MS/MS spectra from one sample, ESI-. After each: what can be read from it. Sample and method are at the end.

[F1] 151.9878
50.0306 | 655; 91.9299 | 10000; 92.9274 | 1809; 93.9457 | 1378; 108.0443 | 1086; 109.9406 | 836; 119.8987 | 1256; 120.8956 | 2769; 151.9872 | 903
Reads as inorganic or metal-containing ion. RT 39.0 min. Energy setting: 21.5.

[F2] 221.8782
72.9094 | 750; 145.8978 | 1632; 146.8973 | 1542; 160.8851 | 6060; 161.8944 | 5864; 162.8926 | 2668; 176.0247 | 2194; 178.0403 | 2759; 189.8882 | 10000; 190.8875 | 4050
Reads as inorganic or metal-containing ion. RT 39.0 min. Energy setting: 21.5.

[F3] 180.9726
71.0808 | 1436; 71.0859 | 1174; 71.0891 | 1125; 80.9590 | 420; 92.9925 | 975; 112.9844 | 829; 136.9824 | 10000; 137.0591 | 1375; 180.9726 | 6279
Reads as inorganic or metal-containing ion. RT 39.0 min. Energy setting: 21.5.

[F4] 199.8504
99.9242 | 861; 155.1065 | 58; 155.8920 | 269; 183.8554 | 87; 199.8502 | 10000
Reads as inorganic or metal-containing ion. RT 39.0 min. Energy setting: 21.5.

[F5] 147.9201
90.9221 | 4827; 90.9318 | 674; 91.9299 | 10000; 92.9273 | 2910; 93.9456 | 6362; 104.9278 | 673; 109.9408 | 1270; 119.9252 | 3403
Reads as inorganic or metal-containing ion. RT 39.1 min. Energy setting: 21.5.

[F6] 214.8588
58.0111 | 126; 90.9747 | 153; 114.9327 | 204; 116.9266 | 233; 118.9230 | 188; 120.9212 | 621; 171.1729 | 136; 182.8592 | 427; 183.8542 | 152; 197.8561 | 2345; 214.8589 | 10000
Reads as inorganic or metal-containing ion. RT 39.1 min. Energy setting: 21.5.

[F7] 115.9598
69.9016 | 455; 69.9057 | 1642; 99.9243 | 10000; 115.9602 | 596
Reads as inorganic or metal-containing ion. This scan alone may not settle the call. The spectrum may be mixed. RT 39.1 min. Energy setting: 21.5.

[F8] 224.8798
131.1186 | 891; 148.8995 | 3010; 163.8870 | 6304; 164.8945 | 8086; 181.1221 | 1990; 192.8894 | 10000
Reads as inorganic or metal-containing ion. RT 39.1 min. Energy setting: 21.5.

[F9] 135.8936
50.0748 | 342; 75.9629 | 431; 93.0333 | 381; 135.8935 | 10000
Reads as inorganic or metal-containing ion. This scan alone may not settle the call. RT 39.1 min. Energy setting: 21.5.

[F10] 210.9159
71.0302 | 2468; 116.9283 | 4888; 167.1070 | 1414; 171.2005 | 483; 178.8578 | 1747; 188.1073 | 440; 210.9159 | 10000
Reads as inorganic or metal-containing ion. RT 39.1 min. Energy setting: 21.5.

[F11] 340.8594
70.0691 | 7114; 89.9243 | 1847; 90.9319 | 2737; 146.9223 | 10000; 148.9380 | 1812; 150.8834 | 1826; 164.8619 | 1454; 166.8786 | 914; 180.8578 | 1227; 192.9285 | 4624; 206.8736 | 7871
Reads as inorganic or metal-containing ion. RT 39.1 min. Energy setting: 21.5.

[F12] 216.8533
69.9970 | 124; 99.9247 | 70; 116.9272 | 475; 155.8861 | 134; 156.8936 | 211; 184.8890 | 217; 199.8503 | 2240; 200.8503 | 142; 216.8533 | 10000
Reads as inorganic or metal-containing ion. RT 39.1 min. Energy setting: 21.5.

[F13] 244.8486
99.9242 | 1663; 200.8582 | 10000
Reads as inorganic or metal-containing ion. This scan alone may not settle the call. RT 39.1 min. Energy setting: 21.5.

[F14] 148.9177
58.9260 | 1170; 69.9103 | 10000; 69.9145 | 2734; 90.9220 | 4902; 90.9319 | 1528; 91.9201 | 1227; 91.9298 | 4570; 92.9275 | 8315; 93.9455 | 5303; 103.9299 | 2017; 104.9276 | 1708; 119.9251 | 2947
Reads as inorganic or metal-containing ion. RT 39.1 min. Energy setting: 21.5.

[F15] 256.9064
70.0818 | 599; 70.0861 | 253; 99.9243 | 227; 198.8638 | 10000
Reads as inorganic or metal-containing ion. This scan alone may not settle the call. RT 39.1 min. Energy setting: 21.5.

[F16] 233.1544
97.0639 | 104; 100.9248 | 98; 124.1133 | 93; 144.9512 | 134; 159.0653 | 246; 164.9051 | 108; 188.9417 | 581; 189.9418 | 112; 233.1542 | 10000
Reads as inorganic or metal-containing ion. This scan alone may not settle the call. RT 39.1 min. Energy setting: 21.5.

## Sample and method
Organism or sample type: Solanum lycopersicum
MS platform: Thermo Q Exactive Plus Orbitrap
Study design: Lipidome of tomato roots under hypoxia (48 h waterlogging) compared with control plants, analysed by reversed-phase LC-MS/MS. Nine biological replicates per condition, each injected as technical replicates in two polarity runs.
Sample: extract: isopropanol/chloroform/methanol lipid extraction; treatment: control (no waterlogging); method: C30 reversed phase, negative mode; material: roots; strain: Moneymaker
Project: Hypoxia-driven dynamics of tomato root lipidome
